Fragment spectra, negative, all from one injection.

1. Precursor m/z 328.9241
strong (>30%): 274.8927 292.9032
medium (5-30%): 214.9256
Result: Reads as inorganic or metal-containing ion. RT = 20.7 min Energy setting: 35.

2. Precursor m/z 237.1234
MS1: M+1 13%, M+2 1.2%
strong (>30%): 237.1238 [precursor]
medium (5-30%): 193.1337 [C11H17N2O- (loss of CO2)]
weak (<5%): 135.2052 165.4976 188.5082 214.6090
Result: Tentative composition C12H17N2O3-. A better scan would help confirm this. RT = 20.7 min Energy setting: 35.

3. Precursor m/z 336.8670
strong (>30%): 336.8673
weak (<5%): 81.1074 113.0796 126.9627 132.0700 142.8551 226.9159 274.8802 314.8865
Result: Reads as inorganic or metal-containing ion. RT = 20.8 min Energy setting: 35.

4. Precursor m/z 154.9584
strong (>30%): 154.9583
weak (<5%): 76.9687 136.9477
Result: Reads as inorganic or metal-containing ion. A better scan would help confirm this. The spectrum may be mixed. RT = 20.9 min Energy setting: 35.

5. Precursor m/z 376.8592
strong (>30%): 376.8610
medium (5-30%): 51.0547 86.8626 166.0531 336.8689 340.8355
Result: Reads as inorganic or metal-containing ion. RT = 20.9 min Energy setting: 35.

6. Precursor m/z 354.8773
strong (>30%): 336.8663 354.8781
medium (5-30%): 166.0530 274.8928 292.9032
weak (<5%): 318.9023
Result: Reads as inorganic or metal-containing ion. RT = 20.9 min Energy setting: 35.

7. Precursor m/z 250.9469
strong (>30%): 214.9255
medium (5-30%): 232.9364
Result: Reads as inorganic or metal-containing ion. RT = 21.0 min Energy setting: 35.

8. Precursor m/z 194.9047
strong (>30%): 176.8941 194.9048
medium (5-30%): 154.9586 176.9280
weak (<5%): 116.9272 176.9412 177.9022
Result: Reads as inorganic or metal-containing ion. RT = 21.0 min Energy setting: 35.

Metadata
Source: Mus musculus
Acquired on: Thermo Q Exactive Orbitrap
Study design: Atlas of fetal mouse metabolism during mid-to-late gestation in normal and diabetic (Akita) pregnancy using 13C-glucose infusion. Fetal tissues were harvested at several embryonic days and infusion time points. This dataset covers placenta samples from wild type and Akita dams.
Genotype: wild type
Method: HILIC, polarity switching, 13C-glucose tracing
Material: placenta
Run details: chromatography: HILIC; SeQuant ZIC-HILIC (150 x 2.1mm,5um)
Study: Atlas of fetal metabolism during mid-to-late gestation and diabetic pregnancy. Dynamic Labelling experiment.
